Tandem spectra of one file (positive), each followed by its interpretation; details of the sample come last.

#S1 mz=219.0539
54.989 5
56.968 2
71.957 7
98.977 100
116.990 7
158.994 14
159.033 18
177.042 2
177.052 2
Likely metal adduct ion. It comes off at 4.8 min.

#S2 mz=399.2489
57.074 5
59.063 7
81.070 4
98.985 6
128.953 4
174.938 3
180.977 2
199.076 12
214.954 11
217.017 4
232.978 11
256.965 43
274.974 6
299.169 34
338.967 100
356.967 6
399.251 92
Ion formula probably C18H40O7P+. It comes off at 4.9 min.

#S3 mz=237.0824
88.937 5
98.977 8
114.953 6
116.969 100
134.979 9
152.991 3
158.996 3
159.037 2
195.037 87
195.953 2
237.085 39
Reads as calcium adduct ion (CaC8H21O3S+). It comes off at 4.9 min.

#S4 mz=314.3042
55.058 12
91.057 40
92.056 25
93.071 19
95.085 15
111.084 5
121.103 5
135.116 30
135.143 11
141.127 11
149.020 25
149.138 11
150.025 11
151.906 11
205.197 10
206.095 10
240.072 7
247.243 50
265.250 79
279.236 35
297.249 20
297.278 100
Mass differences fit NH3 to 297.278. Small ions: 95.085 C7H11+, 93.071 C7H9+. No formula scored well. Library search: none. It comes off at 4.9 min.

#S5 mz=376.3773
71.089 3
107.072 16
166.042 5
182.195 7
182.210 5
208.951 3
218.018 6
256.958 7
256.974 4
259.166 8
267.271 4
274.978 3
341.271 11
341.302 5
359.202 3
359.314 7
359.351 100 C22H47O3+ loss of NH3
376.374 28
[M+NH4]+ of C22H46O3; a weak lead is 2-(2-octadecoxyethoxy)ethanol, CCCCCCCCCCCCCCCCCCOCCOCCO or something close to it. This scan alone may not settle the call. It comes off at 4.9 min.
Ranked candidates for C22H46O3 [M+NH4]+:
- 2-(2-octadecoxyethoxy)ethanol, CCCCCCCCCCCCCCCCCCOCCOCCO (0.51)
- not listed (0.49)

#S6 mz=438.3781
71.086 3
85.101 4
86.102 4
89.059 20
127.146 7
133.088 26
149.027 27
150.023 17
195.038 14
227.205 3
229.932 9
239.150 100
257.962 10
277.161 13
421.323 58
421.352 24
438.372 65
Mass differences fit NH3 to 421.352. Small ions: 89.059 C4H9O2+. No formula scored well. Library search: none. It comes off at 4.9 min.

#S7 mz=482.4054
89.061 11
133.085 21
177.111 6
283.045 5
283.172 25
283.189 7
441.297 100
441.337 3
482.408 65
Ion formula probably C25H56NO7+. This scan alone may not settle the call. It comes off at 5.0 min.

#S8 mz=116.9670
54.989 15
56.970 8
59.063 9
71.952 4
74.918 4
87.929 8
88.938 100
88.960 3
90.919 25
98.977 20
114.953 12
Likely inorganic or metal-containing ion. It comes off at 5.0 min.

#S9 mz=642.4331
105.070 16 C8H9+
385.293 7 C22H41O5+
505.350 8 C30H49O6+
519.331 3
625.408 100 C38H57O7+ loss of NH3
642.437 43 C38H60NO7+ (precursor)
Ion formula probably C38H60NO7+. It comes off at 5.0 min.
Ranked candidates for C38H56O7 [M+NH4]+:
- CCCCCCCCCCCCCCCC(=O)OCC(O)C1OC(c2ccc(C)cc2)OC2COC(c3ccc(C)cc3)OC21 (in silico) (0.10)
- not listed (0.90)

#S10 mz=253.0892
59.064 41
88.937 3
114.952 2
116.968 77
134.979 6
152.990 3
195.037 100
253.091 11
The ion is C9H17O8+. May be an in-source fragment. Much of the strong signal is not assigned to this ion. It comes off at 5.1 min.

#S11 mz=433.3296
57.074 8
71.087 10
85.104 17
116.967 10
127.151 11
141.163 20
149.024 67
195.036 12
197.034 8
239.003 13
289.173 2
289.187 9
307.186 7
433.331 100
The ion is C27H45O4+. This scan alone may not settle the call. It comes off at 5.1 min.

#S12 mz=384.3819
57.077 1
62.063 7
71.090 1
157.099 1
296.296 3 C19H38NO+ loss of C5H12O
349.345 1 C24H45O+ loss of H2O + NH3
366.315 1
366.333 1
366.373 5 C24H48NO+ loss of H2O
367.098 1
367.266 3
367.356 13 C24H47O2+ loss of NH3
384.384 100 C24H50NO2+ (precursor)
[M+H]+ of C24H49NO2; a weak lead is NAE 22:0, CCCCCCCCCCCCCCCCCCCCCC(=O)NCCO or something close to it. It comes off at 5.2 min.
Ranked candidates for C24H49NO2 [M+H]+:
- NAE 22:0, CCCCCCCCCCCCCCCCCCCCCC(=O)NCCO (0.68)
- not listed (0.32)

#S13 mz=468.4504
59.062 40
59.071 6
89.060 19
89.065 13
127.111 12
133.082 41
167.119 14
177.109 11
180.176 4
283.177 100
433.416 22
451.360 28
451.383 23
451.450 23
Mass differences fit H2O + NH3 to 433.416. Small ions: 167.119 C9H15N2O+, 89.060 C4H9O2+. No formula scored well. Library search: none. It comes off at 5.3 min.

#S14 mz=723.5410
146.982 1
500.483 1
529.462 1
540.473 20
664.464 27 C36H68NNaO6P+ loss of C3H9N
721.184 1
721.217 1
723.536 100 C39H77N2NaO6P+ (precursor)
Tentatively the lipid SM 34:2;O2 (C39H77N2O6P, [M+Na]+). It comes off at 5.3 min.

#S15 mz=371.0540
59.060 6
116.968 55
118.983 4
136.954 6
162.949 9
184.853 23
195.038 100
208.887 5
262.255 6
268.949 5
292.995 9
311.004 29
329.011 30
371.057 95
Likely metal adduct ion. It comes off at 5.3 min.

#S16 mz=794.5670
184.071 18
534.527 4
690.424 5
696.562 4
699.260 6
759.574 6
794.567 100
Ion formula probably C45H81NO8P+. It comes off at 5.4 min.

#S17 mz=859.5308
197.075 1
519.487 3 C31H68O3P+
520.490 3
533.516 1
534.978 1
535.969 4
544.262 1
599.495 12
599.524 2 C36H71O6+
631.315 3
649.513 6
649.538 6 C40H73O6+
674.517 10
697.483 3 C39H70O8P+
699.545 1
712.438 2
712.464 2 C39H69O9P+•
715.515 1
799.458 4
799.499 4
801.659 1
859.534 100 C45H80O13P+ (precursor)
Ion C45H80O13P+, likely [M+H]+ of C45H79O13P; structure open. Class: Glycerophospholipids. It comes off at 5.4 min.

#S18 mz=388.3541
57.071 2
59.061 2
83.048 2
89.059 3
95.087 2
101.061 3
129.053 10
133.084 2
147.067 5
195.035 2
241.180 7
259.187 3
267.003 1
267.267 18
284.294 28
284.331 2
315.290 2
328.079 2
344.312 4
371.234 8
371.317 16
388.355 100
The ion is C24H47NNaO+. This ion alone may not settle the call. It comes off at 5.5 min.

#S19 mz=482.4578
89.060 19
133.086 23
149.043 6
177.109 14
195.118 7
200.194 4
221.146 6
252.265 18
264.267 92 C18H34N+
282.283 21
283.171 72
464.447 100 C30H58NO2+ loss of H2O
465.378 17
Ion formula probably C30H60NO3+. This scan alone may not settle the call. It comes off at 5.6 min.

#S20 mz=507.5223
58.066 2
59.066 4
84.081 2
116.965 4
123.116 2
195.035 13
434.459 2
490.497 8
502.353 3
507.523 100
Ion C33H67N2O+, likely [M+H]+ of C33H66N2O; structure open. It comes off at 5.6 min.

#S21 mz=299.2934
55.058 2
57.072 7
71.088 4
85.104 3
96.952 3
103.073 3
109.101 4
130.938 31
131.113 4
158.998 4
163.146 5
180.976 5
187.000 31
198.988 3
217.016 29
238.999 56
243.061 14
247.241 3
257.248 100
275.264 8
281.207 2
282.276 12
[M+H]+ of C19H38O2; a weak lead is Isopropyl palmitate, CCCCCCCCCCCCCCCC(=O)OC(C)C or something close to it. Much of the strong signal is not assigned to this ion. It comes off at 5.6 min.

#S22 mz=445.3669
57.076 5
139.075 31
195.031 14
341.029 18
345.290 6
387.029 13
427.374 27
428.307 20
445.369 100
Ion formula probably C29H49O3+. This scan alone may not settle the call. It comes off at 5.6 min.

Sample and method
Organism or sample type: Mus musculus
Material: Sciatic Nerve
Health: control
Genotype: db/m control
Method: positive ion mode
Project: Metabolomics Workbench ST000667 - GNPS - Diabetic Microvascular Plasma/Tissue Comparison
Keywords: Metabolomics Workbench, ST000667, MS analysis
